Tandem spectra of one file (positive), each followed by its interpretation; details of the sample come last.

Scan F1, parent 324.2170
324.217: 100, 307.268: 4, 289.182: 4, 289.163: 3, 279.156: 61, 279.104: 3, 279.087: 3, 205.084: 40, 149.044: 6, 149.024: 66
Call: Best ion formula, uncertain: C18H30NO4+. The call may need more than this one scan. tR 202 s.

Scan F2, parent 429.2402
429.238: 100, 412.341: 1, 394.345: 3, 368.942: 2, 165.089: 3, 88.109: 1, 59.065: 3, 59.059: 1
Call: The ion is C24H38KO4+. Another ion of the same compound would help confirm this. tR 180 s.

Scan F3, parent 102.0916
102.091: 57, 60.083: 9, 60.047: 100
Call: Best ion formula, uncertain: C5H12NO+. tR 194 s.

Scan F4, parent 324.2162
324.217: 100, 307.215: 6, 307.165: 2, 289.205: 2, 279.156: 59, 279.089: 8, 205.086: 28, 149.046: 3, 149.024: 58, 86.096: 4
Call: The ion is C18H30NO4+. This scan alone may not settle the call. tR 187 s.

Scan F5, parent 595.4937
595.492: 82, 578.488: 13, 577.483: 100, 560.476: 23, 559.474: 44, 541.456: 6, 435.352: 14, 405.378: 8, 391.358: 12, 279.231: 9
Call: C36H67O6+; most likely C36H66O6 as [M+H]+. No structure assigned. tR 146 s.
Peaks:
m/z 279.231 C18H31O2+
m/z 391.358 C26H47O2+
m/z 559.474 C36H63O4+ (2 H2O lost)
m/z 577.483 C36H65O5+ (H2O lost)
m/z 595.492 C36H67O6+ precursor

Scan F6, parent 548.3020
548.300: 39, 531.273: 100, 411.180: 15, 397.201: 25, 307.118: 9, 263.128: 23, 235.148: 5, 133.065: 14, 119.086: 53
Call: C33H42NO6+; most likely C33H38O6 as [M+NH4]+. No structure assigned. tR 125 s.
Peaks:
m/z 119.086 C9H11+
m/z 133.065 C9H9O+
m/z 235.148 C18H19+
m/z 263.128 C15H19O4+
m/z 307.118 C16H19O6+
m/z 397.201 C24H29O5+
m/z 411.180 C24H27O6+
m/z 531.273 C33H39O6+ (NH3 lost)
m/z 548.300 C33H42NO6+ precursor

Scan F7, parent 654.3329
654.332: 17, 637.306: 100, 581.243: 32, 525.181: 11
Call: [M+NH4]+ of C33H50O8P2; best candidate, uncertain: CC(C)(C)c1ccc(OP2(=O)OCC3(CO2)COP(=O)(Oc2ccc(C(C)(C)C)cc2C(C)(C)C)OC3)c(C(C)(C)C)c1. tR 163 s.
Peaks:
m/z 525.181 C25H35O8P2+
m/z 581.243 C29H43O8P2+ (C4H11N lost)
m/z 637.306 C33H51O8P2+ (NH3 lost)
m/z 654.332 C33H54NO8P2+ precursor
Candidates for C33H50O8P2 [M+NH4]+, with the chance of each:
CC(C)(C)c1ccc(OP2(=O)OCC3(CO2)COP(=O)(Oc2ccc(C(C)(C)C)cc2C(C)(C)C)OC3)c(C(C)(C)C)c1 0.63
other 0.37

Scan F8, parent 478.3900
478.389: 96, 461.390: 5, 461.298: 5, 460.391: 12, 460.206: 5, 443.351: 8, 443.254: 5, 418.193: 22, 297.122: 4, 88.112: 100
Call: Best ion formula, uncertain: C29H52NO4+. This scan alone may not settle the call. tR 145 s.
Peaks:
m/z 88.112 C5H14N+
m/z 443.351 C29H47O3+ (H2O + NH3 lost)
m/z 478.389 C29H52NO4+ precursor

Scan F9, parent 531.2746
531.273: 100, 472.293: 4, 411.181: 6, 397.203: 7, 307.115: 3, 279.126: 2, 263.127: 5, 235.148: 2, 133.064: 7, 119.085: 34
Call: Best ion formula, uncertain: C33H39O6+. Another ion of the same compound would help confirm this. tR 137 s.
Peaks:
m/z 119.085 C9H11+
m/z 133.064 C9H9O+
m/z 235.148 C18H19+
m/z 263.127 C15H19O4+
m/z 411.181 C24H27O6+
m/z 531.273 C33H39O6+ precursor

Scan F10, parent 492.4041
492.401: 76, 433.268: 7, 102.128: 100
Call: Best ion formula, uncertain: C30H54NO4+. This scan alone may not settle the call. tR 205 s.
Peaks:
m/z 102.128 C6H16N+
m/z 492.401 C30H54NO4+ precursor

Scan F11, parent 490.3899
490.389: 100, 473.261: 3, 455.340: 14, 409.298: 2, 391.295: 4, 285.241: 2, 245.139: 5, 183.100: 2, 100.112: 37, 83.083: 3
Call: Best ion formula, uncertain: C30H52NO4+. Likely class: Steroids and steroid derivatives. tR 182 s.
Peaks:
m/z 100.112 C6H14N+
m/z 285.241 C17H33O3+
m/z 490.389 C30H52NO4+ precursor
Candidates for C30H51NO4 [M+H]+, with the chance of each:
CC(CCC(=O)NC1CCCCC1)C1CCC2C3C(O)CC4CC(O)CCC4(C)C3CC(O)C12C 0.08
CCCCCCNC(=O)CCC(C)C1CCC2C3C(O)CC4CC(O)CCC4(C)C3CC(=O)C12C (in silico) 0.04
CC(CCC(=O)NC1CCCCC1)C1CCC2C3C(O)C(O)C4CC(O)CCC4(C)C3CCC12C (in silico) 0.04
other 0.84

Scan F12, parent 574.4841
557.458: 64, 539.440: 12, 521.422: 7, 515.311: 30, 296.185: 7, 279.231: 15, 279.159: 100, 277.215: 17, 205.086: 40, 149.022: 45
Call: Best ion formula, uncertain: C36H64NO4+. tR 205 s.
Peaks:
m/z 205.086 C12H13O3+
m/z 277.215 C18H29O2+
m/z 279.159 C16H23O4+
m/z 279.231 C18H31O2+
m/z 296.185 C16H26NO4+
m/z 557.458 C36H61O4+ (NH3 lost)

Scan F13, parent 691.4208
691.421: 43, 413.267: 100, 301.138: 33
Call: Best ion formula, uncertain: C40H60NaO8+. tR 184 s.

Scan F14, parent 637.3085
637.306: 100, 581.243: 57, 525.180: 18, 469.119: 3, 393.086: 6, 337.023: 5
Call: Best ion formula, uncertain: C33H51O8P2+. Another ion of the same compound would help confirm this. tR 152 s.
Peaks:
m/z 337.023 C11H15O8P2+
m/z 393.086 C15H23O8P2+
m/z 469.119 C21H27O8P2+
m/z 525.180 C25H35O8P2+
m/z 581.243 C29H43O8P2+ (C4H8 lost)
m/z 637.306 C33H51O8P2+ precursor

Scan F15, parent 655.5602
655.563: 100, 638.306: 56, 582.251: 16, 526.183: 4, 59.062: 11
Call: Best ion formula, uncertain: C38H75N2O6+. Another ion of the same compound would help confirm this. tR 181 s.

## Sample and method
Organism or sample type: Homo sapiens
Study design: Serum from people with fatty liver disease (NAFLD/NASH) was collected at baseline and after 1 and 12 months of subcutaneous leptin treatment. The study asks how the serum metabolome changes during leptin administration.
Treatment: subcutaneous leptin
Time: 1 month
Method: positive mode QTOF
Clinical group: fatty liver disease (NAFLD)
Material: serum
Project: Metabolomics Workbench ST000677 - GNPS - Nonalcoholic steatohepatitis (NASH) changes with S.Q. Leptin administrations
